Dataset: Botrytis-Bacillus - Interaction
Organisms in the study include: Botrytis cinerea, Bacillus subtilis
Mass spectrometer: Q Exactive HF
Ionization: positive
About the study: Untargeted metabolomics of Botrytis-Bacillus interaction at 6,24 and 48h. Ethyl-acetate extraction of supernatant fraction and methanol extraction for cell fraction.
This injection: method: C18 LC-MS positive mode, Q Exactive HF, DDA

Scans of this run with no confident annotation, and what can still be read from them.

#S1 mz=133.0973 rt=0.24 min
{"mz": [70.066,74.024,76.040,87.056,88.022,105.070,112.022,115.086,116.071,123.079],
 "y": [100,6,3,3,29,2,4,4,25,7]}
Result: [M+H]+ of C5H12N2O2, probably Ornithine, NCCCC(N)C(=O)O. Likely class: Carboxylic acids and derivatives.
Peak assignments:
  116.071: C5H10NO2+ (NH3 lost)
  115.086: C5H11N2O+ (H2O lost)
  74.024: C2H4NO2+ (C3H9N lost)
  70.066: C4H8N+ (CH5NO2 lost)
Chance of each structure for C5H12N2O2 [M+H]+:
  Ornithine, NCCCC(N)C(=O)O (79%)
  other (21%)

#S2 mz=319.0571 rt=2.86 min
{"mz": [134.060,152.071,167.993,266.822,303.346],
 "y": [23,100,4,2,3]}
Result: Low-mass fragments fit 152.071 C8H10NO2+. Ranked ion formulas (unconfirmed): C9H16N2NaO7S+ (score 0.36, explains 79%); C14H11N2O7+ (score 0.15, explains 79%).

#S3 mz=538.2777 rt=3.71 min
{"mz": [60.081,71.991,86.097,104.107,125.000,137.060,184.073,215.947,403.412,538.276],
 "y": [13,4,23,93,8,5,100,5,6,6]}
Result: Ranked ion formulas (unconfirmed): C29H41NNaO7+ (score 0.61, explains 77%). The first would be C29H41NO7 as [M+Na]+. Under C29H41NNaO7+: fragment formulas: 184.073 C10H11NNaO+, 137.060 C8H9O2+, 104.107 C5H14NO+, 86.097 C5H12N+, 60.081 C3H10N+.

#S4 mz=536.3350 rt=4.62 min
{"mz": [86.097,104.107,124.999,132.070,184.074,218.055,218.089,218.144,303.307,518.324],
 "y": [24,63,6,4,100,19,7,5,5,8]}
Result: Tentatively the lipid LPC 18:2;O (C26H50NO8P, [M+H]+).
Peak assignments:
  518.324: C26H49NO7P+ (H2O lost)
  184.074: C5H15NO4P+
  104.107: C5H14NO+
  86.097: C5H12N+

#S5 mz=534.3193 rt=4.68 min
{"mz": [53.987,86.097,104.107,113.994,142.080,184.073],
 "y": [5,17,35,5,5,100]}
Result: Likely the lipid PC 18:2 (C26H48NO8P, [M+H]+).
Peak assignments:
  184.073: C5H15NO4P+
  104.107: C5H14NO+
  86.097: C5H12N+

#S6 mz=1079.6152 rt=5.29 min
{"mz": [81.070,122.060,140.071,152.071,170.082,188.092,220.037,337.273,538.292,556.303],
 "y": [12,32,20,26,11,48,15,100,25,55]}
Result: Low-mass fragments fit 170.082 C8H12NO3+, 152.071 C8H10NO2+, 140.071 C7H10NO2+, 122.060 C7H8NO+, 81.070 C6H9+.

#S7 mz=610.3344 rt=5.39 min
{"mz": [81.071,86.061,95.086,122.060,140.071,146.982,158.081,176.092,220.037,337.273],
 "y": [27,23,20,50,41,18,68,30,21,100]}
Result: Tentative composition C28H53NO11P+. This ion alone may not settle the call.
Peak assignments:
  337.273: C21H37O3+
  220.037: C7H11NO5P+
  176.092: C7H14NO4+
  158.081: C7H12NO3+
  140.071: C7H10NO2+
  122.060: C7H8NO+
  95.086: C7H11+
  86.061: C4H8NO+
  81.071: C6H9+

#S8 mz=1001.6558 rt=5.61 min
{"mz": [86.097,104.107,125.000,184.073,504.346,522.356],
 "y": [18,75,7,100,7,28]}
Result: Low-mass fragments fit 104.107 C5H14NO+, 86.097 C5H12N+. Commonly read as 104.107 (choline), though other structures fit.

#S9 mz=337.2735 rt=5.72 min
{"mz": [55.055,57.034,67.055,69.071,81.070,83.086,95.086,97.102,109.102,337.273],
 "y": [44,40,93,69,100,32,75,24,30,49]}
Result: Likely the lipid MG 18:2 (C21H38O4, [M+H-H2O]+).
Peak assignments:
  337.273: C21H37O3+ precursor
  109.102: C8H13+
  97.102: C7H13+
  95.086: C7H11+
  83.086: C6H11+
  81.070: C6H9+
  69.071: C5H9+
  67.055: C5H7+
  57.034: C3H5O+
  55.055: C4H7+

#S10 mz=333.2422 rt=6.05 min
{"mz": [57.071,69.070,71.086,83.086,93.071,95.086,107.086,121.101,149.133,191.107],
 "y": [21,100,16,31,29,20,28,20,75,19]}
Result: Likely formula C21H32O3 ([M+H]+, ion C21H33O3+). Likely class: Prenol lipids.
Peak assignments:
  191.107: C12H15O2+
  149.133: C11H17+
  121.101: C9H13+
  107.086: C8H11+
  95.086: C7H11+
  93.071: C7H9+
  83.086: C6H11+
  71.086: C5H11+
  69.070: C5H9+
  57.071: C4H9+
Chance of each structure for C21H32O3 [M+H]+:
  Demethylincisterol A3, CC(C)C(C)C=CC(C)C1CCC2C3=CC(=O)OC3(O)CCC21C (33%)
  Camphosterol A, CC(C=CC(C)C1CCC2C3=CC(=O)OC3CCC21C)C(C)CO (12%)
  Fusariumin C, CCC(C)C(C)C=CC(C)C1CCC2=C(C(=O)O)C(=O)CCC21C (5%)
  Fusosteride A, CC(C)C(C)C=CC(C)C1CCC2=C(CC(=O)O)C(=O)CCC21C (5%)
  other (45%)

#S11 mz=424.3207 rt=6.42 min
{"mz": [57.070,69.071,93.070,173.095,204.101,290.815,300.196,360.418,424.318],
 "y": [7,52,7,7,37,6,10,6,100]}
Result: Low-mass fragments fit 93.070 C7H9+, 69.071 C5H9+, 57.070 C4H9+.

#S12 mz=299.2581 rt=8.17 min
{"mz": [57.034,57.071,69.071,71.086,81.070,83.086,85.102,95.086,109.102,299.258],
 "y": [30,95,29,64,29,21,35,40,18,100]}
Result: Likely the lipid MG 15:0 (C18H36O4, [M+H-H2O]+).
Peak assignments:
  299.258: C18H35O3+ precursor
  109.102: C8H13+
  95.086: C7H11+
  85.102: C6H13+
  83.086: C6H11+
  81.070: C6H9+
  71.086: C5H11+
  69.071: C5H9+
  57.071: C4H9+
  57.034: C3H5O+

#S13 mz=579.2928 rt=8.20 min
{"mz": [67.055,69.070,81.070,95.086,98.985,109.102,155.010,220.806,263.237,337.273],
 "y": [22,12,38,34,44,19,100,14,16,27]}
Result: Tentative composition C27H48O11P+. Likely class: Glycerophospholipids.
Peak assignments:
  263.237: C18H31O+
  155.010: C3H8O5P+
  109.102: C8H13+
  98.985: H4O4P+
  95.086: C7H11+
  81.070: C6H9+
  69.070: C5H9+
  67.055: C5H7+
